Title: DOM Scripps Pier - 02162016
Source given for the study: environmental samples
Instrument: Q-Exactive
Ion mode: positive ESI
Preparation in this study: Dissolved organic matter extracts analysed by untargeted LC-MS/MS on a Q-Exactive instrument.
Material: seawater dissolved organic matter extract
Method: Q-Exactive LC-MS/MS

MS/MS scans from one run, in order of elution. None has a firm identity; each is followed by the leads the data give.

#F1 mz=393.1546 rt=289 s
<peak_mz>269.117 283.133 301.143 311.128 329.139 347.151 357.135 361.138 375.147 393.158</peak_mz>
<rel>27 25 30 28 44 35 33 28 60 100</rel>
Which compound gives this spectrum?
Mass differences fit 2 H2O to 357.135, CH2O2 to 347.151, CH2O2 + H2O to 329.139.

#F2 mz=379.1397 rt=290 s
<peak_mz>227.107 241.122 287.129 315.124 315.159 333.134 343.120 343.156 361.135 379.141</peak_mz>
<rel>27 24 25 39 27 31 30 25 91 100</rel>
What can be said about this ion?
Composition C19H23O8+; not identified further. (p = 0.98).
Peaks:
  227.107 C15H15O2+
  241.122 C16H17O2+
  287.129 C17H19O4+ (loss of C2H4O4)
  315.124 C18H19O5+ (loss of CH2O2 + H2O)
  333.134 C18H21O6+ (loss of CH2O2)
  379.141 C19H23O8+ precursor

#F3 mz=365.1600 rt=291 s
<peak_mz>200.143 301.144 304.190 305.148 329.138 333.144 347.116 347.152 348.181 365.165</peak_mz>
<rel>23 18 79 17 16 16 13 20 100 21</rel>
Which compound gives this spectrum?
Composition C19H25O7+; not identified further. A better scan would help confirm this.

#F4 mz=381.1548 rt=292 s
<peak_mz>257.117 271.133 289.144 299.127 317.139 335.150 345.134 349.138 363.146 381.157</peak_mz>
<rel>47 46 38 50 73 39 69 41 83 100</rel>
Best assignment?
Likely formula C19H24O8 ([M+H]+, ion C19H25O8+). (p = 0.96).
Peaks:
  257.117 C16H17O3+
  271.133 C17H19O3+
  289.144 C17H21O4+ (loss of C2H4O4)
  299.127 C18H19O4+ (loss of CH6O4)
  317.139 C18H21O5+ (loss of CH2O2 + H2O)
  335.150 C18H23O6+ (loss of CH2O2)
  345.134 C19H21O6+ (loss of 2 H2O)
  381.157 C19H25O8+ precursor

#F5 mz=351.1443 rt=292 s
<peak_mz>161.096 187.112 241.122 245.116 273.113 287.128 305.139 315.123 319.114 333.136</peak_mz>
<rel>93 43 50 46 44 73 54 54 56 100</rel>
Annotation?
Mass differences fit 2 H2O to 315.123, CH2O2 to 305.139, CH2O2 + H2O to 287.128.

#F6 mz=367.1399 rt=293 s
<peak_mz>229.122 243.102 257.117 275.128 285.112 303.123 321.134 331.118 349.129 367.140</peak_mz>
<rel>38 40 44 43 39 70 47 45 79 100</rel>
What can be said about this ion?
Likely formula C18H22O8 ([M+H]+, ion C18H23O8+). (p = 0.87).
Peaks:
  229.122 C15H17O2+
  243.102 C15H15O3+
  257.117 C16H17O3+
  275.128 C16H19O4+ (loss of C2H4O4)
  285.112 C17H17O4+ (loss of CH6O4)
  303.123 C17H19O5+ (loss of CH2O2 + H2O)
  321.134 C17H21O6+ (loss of CH2O2)
  331.118 C18H19O6+ (loss of 2 H2O)
  349.129 C18H21O7+ (loss of H2O)
  367.140 C18H23O8+ precursor

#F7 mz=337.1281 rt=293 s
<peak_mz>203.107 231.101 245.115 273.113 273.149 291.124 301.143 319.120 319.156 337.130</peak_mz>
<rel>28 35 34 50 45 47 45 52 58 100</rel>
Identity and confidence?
Composition C17H21O7+; not identified further. (p = 0.98).
Peaks:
  203.107 C13H15O2+
  273.113 C16H17O4+ (loss of CH2O2 + H2O)
  291.124 C16H19O5+ (loss of CH2O2)
  337.130 C17H21O7+ precursor

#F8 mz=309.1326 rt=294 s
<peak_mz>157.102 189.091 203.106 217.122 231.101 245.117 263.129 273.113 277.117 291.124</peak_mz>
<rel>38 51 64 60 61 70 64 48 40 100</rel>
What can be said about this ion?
Mass differences fit 2 H2O to 273.113, CH2O2 + H2O to 245.117. Fragments with one fitting formula: 157.102 C12H13+.

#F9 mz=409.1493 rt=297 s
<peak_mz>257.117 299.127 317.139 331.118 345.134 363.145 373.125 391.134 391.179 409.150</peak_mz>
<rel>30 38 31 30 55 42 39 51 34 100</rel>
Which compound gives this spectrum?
[M+H]+ of C20H24O9; a weak lead is Eurycomanone, C=C1C(O)C2(O)OCC34C(CC5C(C)=CC(=O)C(O)C5(C)C23)OC(=O)C(O)C14O or something close to it. (p = 0.55).
Peaks:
  257.117 C16H17O3+
  299.127 C18H19O4+
  317.139 C18H21O5+ (loss of C2H4O4)
  331.118 C18H19O6+ (loss of C2H6O3)
  345.134 C19H21O6+ (loss of CH2O2 + H2O)
  363.145 C19H23O7+ (loss of CH2O2)
  409.150 C20H25O9+ precursor
Ranked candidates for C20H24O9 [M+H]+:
  Eurycomanone, C=C1C(O)C2(O)OCC34C(CC5C(C)=CC(=O)C(O)C5(C)C23)OC(=O)C(O)C14O (0.19)
  CC1C(=O)OC2C(O)C34C5CC(C(C)(C)C)C36CC(=O)OC6OC4(C(=O)O5)C12O (0.09)
  CC1=CC(=O)C(O)C2(C)C1CC1OC(=O)C(O)C3(O)C(C)C4(O)C(=O)OCC13C42 (0.07)
  something else (0.65)

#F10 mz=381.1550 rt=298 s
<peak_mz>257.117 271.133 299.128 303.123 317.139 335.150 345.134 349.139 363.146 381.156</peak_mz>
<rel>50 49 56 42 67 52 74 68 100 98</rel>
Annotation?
Likely formula C19H24O8 ([M+H]+, ion C19H25O8+). (p = 0.91).
Peaks:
  257.117 C16H17O3+
  271.133 C17H19O3+
  299.128 C18H19O4+ (loss of CH6O4)
  303.123 C17H19O5+ (loss of C2H6O3)
  317.139 C18H21O5+ (loss of CH2O2 + H2O)
  335.150 C18H23O6+ (loss of CH2O2)
  345.134 C19H21O6+ (loss of 2 H2O)
  381.156 C19H25O8+ precursor

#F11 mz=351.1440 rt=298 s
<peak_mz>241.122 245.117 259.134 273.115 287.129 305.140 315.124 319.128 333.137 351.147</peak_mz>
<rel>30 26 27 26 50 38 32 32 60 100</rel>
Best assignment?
Mass differences fit 2 H2O to 315.124, CH2O2 + H2O to 287.129.

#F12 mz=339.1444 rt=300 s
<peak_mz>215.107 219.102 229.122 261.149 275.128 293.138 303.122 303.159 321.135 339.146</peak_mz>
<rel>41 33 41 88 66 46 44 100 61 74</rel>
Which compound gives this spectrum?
Likely formula C17H22O7 ([M+H]+, ion C17H23O7+). (p = 0.93).
Peaks:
  215.107 C14H15O2+
  219.102 C13H15O3+
  229.122 C15H17O2+
  261.149 C16H21O3+ (loss of CH2O4)
  275.128 C16H19O4+ (loss of CH2O2 + H2O)
  293.138 C16H21O5+ (loss of CH2O2)
  303.122 C17H19O5+ (loss of 2 H2O)
  321.135 C17H21O6+ (loss of H2O)
  339.146 C17H23O7+ precursor

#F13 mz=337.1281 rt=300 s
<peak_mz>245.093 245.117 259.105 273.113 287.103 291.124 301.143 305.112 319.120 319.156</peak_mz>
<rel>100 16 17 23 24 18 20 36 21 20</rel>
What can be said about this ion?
Mass differences fit CH2O2 to 291.124, CH2O2 + H2O to 273.113.

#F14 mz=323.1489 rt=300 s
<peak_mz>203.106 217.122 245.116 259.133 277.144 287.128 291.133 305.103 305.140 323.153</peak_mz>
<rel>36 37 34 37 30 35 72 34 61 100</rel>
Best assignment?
Mass differences fit 2 H2O to 287.128, CH2O2 to 277.144, CH2O2 + H2O to 259.133.

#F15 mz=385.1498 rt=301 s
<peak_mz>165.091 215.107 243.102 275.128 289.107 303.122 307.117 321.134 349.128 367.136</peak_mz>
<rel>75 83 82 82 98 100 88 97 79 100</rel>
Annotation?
Likely formula C18H24O9 ([M+H]+, ion C18H25O9+). (p = 0.80).
Peaks:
  165.091 C10H13O2+
  215.107 C14H15O2+
  243.102 C15H15O3+
  275.128 C16H19O4+
  289.107 C16H17O5+ (loss of C2H8O4)
  303.122 C17H19O5+ (loss of CH6O4)
  307.117 C16H19O6+ (loss of C2H6O3)
  321.134 C17H21O6+ (loss of CH2O2 + H2O)
  349.128 C18H21O7+ (loss of 2 H2O)

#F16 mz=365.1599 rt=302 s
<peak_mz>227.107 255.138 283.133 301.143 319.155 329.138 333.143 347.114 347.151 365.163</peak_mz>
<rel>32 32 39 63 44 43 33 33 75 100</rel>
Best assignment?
Mass differences fit H2O to 347.151, 2 H2O to 329.138, CH2O2 to 319.155, CH2O2 + H2O to 301.143.

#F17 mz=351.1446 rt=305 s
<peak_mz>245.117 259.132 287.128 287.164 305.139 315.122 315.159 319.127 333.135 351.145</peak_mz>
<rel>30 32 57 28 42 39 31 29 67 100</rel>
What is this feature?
Likely formula C18H22O7 ([M+H]+, ion C18H23O7+). (p = 0.88).
Peaks:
  287.128 C17H19O4+ (loss of CH2O2 + H2O)
  305.139 C17H21O5+ (loss of CH2O2)
  315.122 C18H19O5+ (loss of 2 H2O)
  351.145 C18H23O7+ precursor

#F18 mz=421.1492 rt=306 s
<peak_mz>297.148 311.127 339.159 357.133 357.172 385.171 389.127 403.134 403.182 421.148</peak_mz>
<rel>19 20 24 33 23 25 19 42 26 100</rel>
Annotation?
Composition C21H25O9+; not identified further. A better scan would help confirm this. (p = 0.90).
Peaks:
  297.148 C19H21O3+
  311.127 C19H19O4+
  357.133 C20H21O6+ (loss of CH2O2 + H2O)
  421.148 C21H25O9+ precursor

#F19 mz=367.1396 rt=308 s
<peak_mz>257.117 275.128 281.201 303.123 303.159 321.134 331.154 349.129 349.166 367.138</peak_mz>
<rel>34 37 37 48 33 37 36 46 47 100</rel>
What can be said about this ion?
Likely formula C18H22O8 ([M+H]+, ion C18H23O8+). (p = 0.87).
Peaks:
  257.117 C16H17O3+
  275.128 C16H19O4+ (loss of C2H4O4)
  303.123 C17H19O5+ (loss of CH2O2 + H2O)
  321.134 C17H21O6+ (loss of CH2O2)
  349.129 C18H21O7+ (loss of H2O)
  367.138 C18H23O8+ precursor

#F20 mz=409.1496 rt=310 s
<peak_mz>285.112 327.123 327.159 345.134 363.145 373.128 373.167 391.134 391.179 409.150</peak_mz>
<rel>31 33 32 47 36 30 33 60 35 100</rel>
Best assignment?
Composition C20H25O9+; not identified further. (p = 0.99).
Peaks:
  285.112 C17H17O4+
  327.123 C19H19O5+ (loss of CH6O4)
  345.134 C19H21O6+ (loss of CH2O2 + H2O)
  363.145 C19H23O7+ (loss of CH2O2)
  373.128 C20H21O7+ (loss of 2 H2O)
  409.150 C20H25O9+ precursor

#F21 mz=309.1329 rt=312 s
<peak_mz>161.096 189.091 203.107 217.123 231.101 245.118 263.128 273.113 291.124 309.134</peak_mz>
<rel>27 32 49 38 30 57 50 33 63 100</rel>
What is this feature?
Likely formula C16H20O6 ([M+H]+, ion C16H21O6+). (p = 0.95).
Peaks:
  161.096 C11H13O+
  189.091 C12H13O2+
  203.107 C13H15O2+
  217.123 C14H17O2+ (loss of C2H4O4)
  231.101 C14H15O3+ (loss of C2H6O3)
  245.118 C15H17O3+ (loss of CH2O2 + H2O)
  263.128 C15H19O4+ (loss of CH2O2)
  273.113 C16H17O4+ (loss of 2 H2O)
  309.134 C16H21O6+ precursor

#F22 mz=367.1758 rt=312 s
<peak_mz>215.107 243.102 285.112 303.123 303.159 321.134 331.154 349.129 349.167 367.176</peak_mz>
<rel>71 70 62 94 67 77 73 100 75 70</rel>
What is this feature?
Likely formula C19H26O7 ([M+H]+, ion C19H27O7+). (p = 0.92).
Peaks:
  215.107 C14H15O2+
  285.112 C17H17O4+ (loss of C2H10O3)
  303.123 C17H19O5+ (loss of C2H8O2)
  303.159 C18H23O4+ (loss of CH2O2 + H2O)
  321.134 C17H21O6+ (loss of C2H6O)
  331.154 C19H23O5+ (loss of 2 H2O)
  367.176 C19H27O7+ precursor

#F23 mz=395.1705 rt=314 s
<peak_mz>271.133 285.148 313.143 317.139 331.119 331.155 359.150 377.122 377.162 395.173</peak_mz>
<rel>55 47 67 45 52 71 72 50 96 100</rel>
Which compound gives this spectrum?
Likely formula C20H26O8 ([M+H]+, ion C20H27O8+). Class: Prenol lipids. (p = 0.97).
Peaks:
  271.133 C17H19O3+
  285.148 C18H21O3+
  313.143 C19H21O4+ (loss of CH6O4)
  317.139 C18H21O5+ (loss of C2H6O3)
  331.119 C18H19O6+ (loss of C2H8O2)
  331.155 C19H23O5+ (loss of CH2O2 + H2O)
  359.150 C20H23O6+ (loss of 2 H2O)
  395.173 C20H27O8+ precursor

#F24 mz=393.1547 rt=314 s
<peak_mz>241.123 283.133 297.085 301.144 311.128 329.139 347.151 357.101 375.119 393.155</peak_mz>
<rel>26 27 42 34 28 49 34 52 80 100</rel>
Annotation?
Likely formula C20H24O8 ([M+H]+, ion C20H25O8+). (p = 0.88).
Peaks:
  241.123 C16H17O2+
  283.133 C18H19O3+
  301.144 C18H21O4+ (loss of C2H4O4)
  311.128 C19H19O4+ (loss of CH6O4)
  329.139 C19H21O5+ (loss of CH2O2 + H2O)
  347.151 C19H23O6+ (loss of CH2O2)
  393.155 C20H25O8+ precursor

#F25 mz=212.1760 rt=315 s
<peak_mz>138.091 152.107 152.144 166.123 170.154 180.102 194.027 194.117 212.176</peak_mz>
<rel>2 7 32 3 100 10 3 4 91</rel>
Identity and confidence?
Likely formula C11H21N3O ([M+H]+, ion C11H22N3O+). (p = 0.80).
Peaks:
  152.107 C9H14NO+ (loss of C2H8N2)
  152.144 C10H18N+ (loss of CH4N2O)
  170.154 C10H20NO+ (loss of CH2N2)
  212.176 C11H22N3O+ precursor

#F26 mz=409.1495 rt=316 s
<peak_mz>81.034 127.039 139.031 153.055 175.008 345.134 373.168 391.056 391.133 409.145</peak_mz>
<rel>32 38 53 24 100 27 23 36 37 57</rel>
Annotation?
Mass differences fit CH2O2 + H2O to 345.134. Fragments with one fitting formula: 153.055 C8H9O3+, 127.039 C6H7O3+, 81.034 C5H5O+.

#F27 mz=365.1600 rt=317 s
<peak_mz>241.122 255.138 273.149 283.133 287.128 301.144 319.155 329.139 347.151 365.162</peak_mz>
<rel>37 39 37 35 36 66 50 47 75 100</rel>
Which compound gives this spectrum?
Mass differences fit H2O to 347.151, 2 H2O to 329.139, CH2O2 to 319.155, CH2O2 + H2O to 301.144.

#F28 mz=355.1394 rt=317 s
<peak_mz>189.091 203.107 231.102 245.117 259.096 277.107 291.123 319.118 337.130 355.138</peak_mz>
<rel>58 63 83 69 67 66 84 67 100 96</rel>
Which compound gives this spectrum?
Likely formula C17H22O8 ([M+H]+, ion C17H23O8+). (p = 0.92).
Peaks:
  189.091 C12H13O2+
  203.107 C13H15O2+
  231.102 C14H15O3+
  245.117 C15H17O3+
  259.096 C15H15O4+ (loss of C2H8O4)
  277.107 C15H17O5+ (loss of C2H6O3)
  291.123 C16H19O5+ (loss of CH2O2 + H2O)
  319.118 C17H19O6+ (loss of 2 H2O)
  355.138 C17H23O8+ precursor

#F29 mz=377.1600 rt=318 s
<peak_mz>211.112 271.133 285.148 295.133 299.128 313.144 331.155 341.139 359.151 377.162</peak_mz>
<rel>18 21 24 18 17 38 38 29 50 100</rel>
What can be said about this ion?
Likely formula C20H24O7 ([M+H]+, ion C20H25O7+). (p = 0.75).
Peaks:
  211.112 C15H15O+
  271.133 C17H19O3+
  285.148 C18H21O3+ (loss of C2H4O4)
  295.133 C19H19O3+ (loss of CH6O4)
  299.128 C18H19O4+ (loss of C2H6O3)
  313.144 C19H21O4+ (loss of CH2O2 + H2O)
  331.155 C19H23O5+ (loss of CH2O2)
  341.139 C20H21O5+ (loss of 2 H2O)
  377.162 C20H25O7+ precursor
Ranked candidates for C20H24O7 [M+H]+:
  Ailanthone, C=C1C(O)C2(O)OCC34C(CC5C(C)=CC(=O)C(O)C5(C)C23)OC(=O)CC14 (0.07)
  CC1C(=O)OC2CC34C5CC(C(C)(C)C)C36CC(=O)OC6OC4(C(=O)O5)C21 (0.05)
  Shinjudilactone, CC1=CC(=O)C(O)C2(C)C1CC1OC(=O)CC3C(C)C4(O)C(=O)OCC13C42 (0.05)
  something else (0.83)

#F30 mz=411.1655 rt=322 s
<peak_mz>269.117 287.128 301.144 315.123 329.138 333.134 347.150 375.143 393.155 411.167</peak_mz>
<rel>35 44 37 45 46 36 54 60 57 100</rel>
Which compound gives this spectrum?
Composition C20H27O9+; not identified further. (p = 1.00).
Peaks:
  269.117 C17H17O3+
  287.128 C17H19O4+
  301.144 C18H21O4+
  315.123 C18H19O5+ (loss of C2H8O4)
  329.138 C19H21O5+ (loss of CH6O4)
  333.134 C18H21O6+ (loss of C2H6O3)
  347.150 C19H23O6+ (loss of CH2O2 + H2O)
  393.155 C20H25O8+ (loss of H2O)
  411.167 C20H27O9+ precursor

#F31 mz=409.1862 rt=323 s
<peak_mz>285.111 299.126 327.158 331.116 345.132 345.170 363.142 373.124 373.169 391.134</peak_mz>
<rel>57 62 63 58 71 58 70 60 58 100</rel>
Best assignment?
Composition C21H29O8+; not identified further. A better scan would help confirm this.

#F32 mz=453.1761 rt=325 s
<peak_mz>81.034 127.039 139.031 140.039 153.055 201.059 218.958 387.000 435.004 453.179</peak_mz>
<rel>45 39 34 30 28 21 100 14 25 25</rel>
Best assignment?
Composition C22H29O10+; not identified further. A better scan would help confirm this.

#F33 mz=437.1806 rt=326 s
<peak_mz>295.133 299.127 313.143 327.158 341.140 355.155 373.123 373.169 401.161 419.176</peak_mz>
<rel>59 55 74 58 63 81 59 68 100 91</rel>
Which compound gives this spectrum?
Likely formula C22H28O9 ([M+H]+, ion C22H29O9+). (p = 0.86).
Peaks:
  295.133 C19H19O3+
  313.143 C19H21O4+
  327.158 C20H23O4+
  341.140 C20H21O5+ (loss of C2H8O4)
  355.155 C21H23O5+ (loss of CH6O4)
  401.161 C22H25O7+ (loss of 2 H2O)

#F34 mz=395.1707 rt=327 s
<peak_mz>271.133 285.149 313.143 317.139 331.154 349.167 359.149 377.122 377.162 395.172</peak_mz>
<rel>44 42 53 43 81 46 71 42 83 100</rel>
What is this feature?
Likely formula C20H26O8 ([M+H]+, ion C20H27O8+). Class: Prenol lipids. (p = 0.96).
Peaks:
  271.133 C17H19O3+
  285.149 C18H21O3+
  313.143 C19H21O4+ (loss of CH6O4)
  317.139 C18H21O5+ (loss of C2H6O3)
  331.154 C19H23O5+ (loss of CH2O2 + H2O)
  359.149 C20H23O6+ (loss of 2 H2O)
  395.172 C20H27O8+ precursor
